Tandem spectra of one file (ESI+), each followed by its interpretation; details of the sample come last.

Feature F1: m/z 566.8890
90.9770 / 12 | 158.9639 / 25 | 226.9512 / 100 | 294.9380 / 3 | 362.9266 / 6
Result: Reads as inorganic or metal-containing ion. (p = 0.80). Eluted at 106 s.

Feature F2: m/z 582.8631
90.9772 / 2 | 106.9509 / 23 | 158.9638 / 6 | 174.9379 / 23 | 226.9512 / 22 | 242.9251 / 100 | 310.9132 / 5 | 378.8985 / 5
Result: Reads as inorganic or metal-containing ion. (p = 0.80). Eluted at 107 s.

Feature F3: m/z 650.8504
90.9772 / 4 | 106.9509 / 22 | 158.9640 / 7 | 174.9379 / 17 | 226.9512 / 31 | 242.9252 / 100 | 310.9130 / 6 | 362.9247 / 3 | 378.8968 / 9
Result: Reads as inorganic or metal-containing ion. (p = 0.80). Eluted at 107 s.

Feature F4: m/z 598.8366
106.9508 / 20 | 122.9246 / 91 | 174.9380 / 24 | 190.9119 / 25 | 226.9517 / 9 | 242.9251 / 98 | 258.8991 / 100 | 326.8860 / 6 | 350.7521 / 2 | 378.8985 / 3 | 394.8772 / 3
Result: Reads as inorganic or metal-containing ion. (p = 0.80). Eluted at 107 s.

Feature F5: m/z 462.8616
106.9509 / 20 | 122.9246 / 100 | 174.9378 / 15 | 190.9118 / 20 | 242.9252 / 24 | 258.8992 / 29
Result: Reads as inorganic or metal-containing ion. (p = 0.80). Eluted at 107 s.

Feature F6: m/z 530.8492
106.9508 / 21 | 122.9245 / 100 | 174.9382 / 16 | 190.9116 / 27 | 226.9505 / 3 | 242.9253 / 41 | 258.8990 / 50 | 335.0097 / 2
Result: Reads as inorganic or metal-containing ion. (p = 0.80). Eluted at 107 s.

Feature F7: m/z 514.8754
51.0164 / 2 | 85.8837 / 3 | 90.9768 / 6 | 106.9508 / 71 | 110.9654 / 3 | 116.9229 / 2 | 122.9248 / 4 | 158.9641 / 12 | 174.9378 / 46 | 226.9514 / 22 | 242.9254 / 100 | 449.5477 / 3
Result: Reads as inorganic or metal-containing ion. (p = 0.80). Eluted at 108 s.

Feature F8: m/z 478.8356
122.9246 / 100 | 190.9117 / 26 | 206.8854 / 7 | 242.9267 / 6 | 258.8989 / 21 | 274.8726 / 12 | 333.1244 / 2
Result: Reads as inorganic or metal-containing ion. (p = 0.80). Eluted at 108 s.

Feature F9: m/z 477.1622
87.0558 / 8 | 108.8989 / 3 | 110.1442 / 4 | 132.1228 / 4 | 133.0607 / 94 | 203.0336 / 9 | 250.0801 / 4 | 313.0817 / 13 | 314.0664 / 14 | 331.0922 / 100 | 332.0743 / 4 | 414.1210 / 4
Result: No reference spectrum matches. Tentative formulas, best first: C19H30N2O10P+ (83% of fragment height); C21H25N4O9+ (83% of fragment height). Low-mass fragments fit 87.0558 C3H7N2O+. Eluted at 110 s.

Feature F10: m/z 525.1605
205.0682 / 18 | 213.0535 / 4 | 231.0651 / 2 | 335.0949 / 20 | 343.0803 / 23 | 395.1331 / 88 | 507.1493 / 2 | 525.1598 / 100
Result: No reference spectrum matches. Tentative formulas, best first: C22H30NaO13+ (94% of fragment height). Eluted at 113 s.

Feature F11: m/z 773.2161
71.0498 / 6 (C4H7O+) | 85.0289 / 11 (C4H5O2+) | 129.0546 / 4 (C6H9O3+) | 303.0495 / 100 (C15H11O7+) | 465.1023 / 29 (C21H21O12+)
Result: Ion C33H41O21+, likely [M+H]+ of C33H40O21; structure open. Class: Flavonoids. (p = 1.00). Eluted at 116 s.
Structure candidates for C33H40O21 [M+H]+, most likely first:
  CC1OC(OC2C(Oc3c(-c4ccc(O)c(O)c4)oc4cc(OC5OC(CO)C(O)C(O)C5O)cc(O)c4c3=O)OC(CO)C(O)C2O)C(O)C(O)C1O: 8%
  CC1OC(OCC2OC(Oc3c(-c4ccc(O)cc4)oc4cc(O)c(OC5OC(CO)C(O)C(O)C5O)c(O)c4c3=O)C(O)C(O)C2O)C(O)C(O)C1O: 4%
  CC1OC(OCC2OC(Oc3cc(O)c4c(=O)c(OC5OC(CO)C(O)C(O)C5O)c(-c5ccc(O)c(O)c5)oc4c3)C(O)C(O)C2O)C(O)C(O)C1O: 3%
  not listed: 85%

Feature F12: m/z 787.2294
71.0499 / 5 (C4H7O+) | 85.0290 / 12 (C4H5O2+) | 94.9418 / 2 | 108.8956 / 3 | 129.0545 / 5 (C6H9O3+) | 262.0350 / 2 | 299.3136 / 3 | 317.0652 / 100 (C16H13O7+) | 328.8646 / 2 | 334.9123 / 4 | 334.9478 / 9 | 335.0045 / 3 | 479.1185 / 28 (C22H23O12+) | 746.1396 / 3
Result: Tentatively COc1cc(-c2oc3cc(OC4OC(COC5OC(C)C(O)C(O)C5O)C(O)C(O)C4O)cc(O)c3c(=O)c2OC2OC(CO)C(O)C(O)C2O)ccc1O or a related isomer (C34H42O21, [M+H]+). (p = 0.53). Eluted at 117 s.
Structure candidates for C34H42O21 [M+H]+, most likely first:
  COc1cc(-c2oc3cc(OC4OC(CO)C(O)C(O)C4O)cc(O)c3c(=O)c2OC2OC(COC3OC(C)C(O)C(O)C3O)C(O)C(O)C2O)ccc1O: 12%
  COc1cc(-c2oc3cc(OC4OC(CO)C(O)C(O)C4O)cc(O)c3c(=O)c2OC2OC(CO)C(O)C(O)C2OC2OC(C)C(O)C(O)C2O)ccc1O: 6%
  COc1cc(-c2oc3cc(OC4OC(COC5OC(C)C(O)C(O)C5O)C(O)C(O)C4O)cc(O)c3c(=O)c2OC2OC(CO)C(O)C(O)C2O)ccc1O: 5%
  COc1ccc(-c2oc3cc(OC4OC(CO)C(O)C(O)C4O)cc(O)c3c(=O)c2OC2OC(COC3OC(C)C(O)C(O)C3O)C(O)C(O)C2O)cc1O: 5%
  not listed: 72%

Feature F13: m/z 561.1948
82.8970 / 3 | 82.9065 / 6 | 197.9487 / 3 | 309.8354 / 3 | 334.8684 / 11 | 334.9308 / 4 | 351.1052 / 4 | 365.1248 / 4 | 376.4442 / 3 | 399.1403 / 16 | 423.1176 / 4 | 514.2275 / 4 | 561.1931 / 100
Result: Tentative composition C26H34NaO12+. Eluted at 195 s.

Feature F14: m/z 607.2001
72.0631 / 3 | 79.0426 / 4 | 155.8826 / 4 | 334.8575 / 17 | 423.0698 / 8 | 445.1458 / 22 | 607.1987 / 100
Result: Tentative composition C27H36NaO14+. Eluted at 201 s.

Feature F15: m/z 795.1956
185.7805 / 7 | 296.8439 / 7 | 331.0997 / 57 (C12H20NaO9+) | 334.8340 / 20 | 334.8739 / 14 | 405.3643 / 7 | 423.0634 / 11 | 455.2465 / 8 | 487.0839 / 11 (C21H20NaO12+) | 633.1426 / 100 (C27H30NaO16+) | 746.2424 / 11 | 795.1950 / 86 (C33H40NaO21+ (precursor))
Result: Ion C33H40NaO21+, likely [M+Na]+ of C33H40O21; structure open. (p = 0.95). Eluted at 206 s.
Structure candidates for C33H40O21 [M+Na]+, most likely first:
  quercetin 3-rutinoside-7-galactoside, CC1OC(OCC2OC(Oc3c(-c4ccc(O)c(O)c4)oc4cc(OC5OC(CO)C(O)C(O)C5O)cc(O)c4c3=O)C(O)C(O)C2O)C(O)C(O)C1O: 15%
  CC1OC(Oc2cc(O)c3c(=O)c(OC4OC(CO)C(O)C(O)C4O)c(-c4ccc(O)c(O)c4)oc3c2)C(O)C(O)C1OC1OC(CO)C(O)C(O)C1O: 6%
  not listed: 79%

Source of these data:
Source: Euonymus atropurpureus
Instrument: Orbitrap Fusion
Material: stem
Setting: botanical garden, adult live plants
Data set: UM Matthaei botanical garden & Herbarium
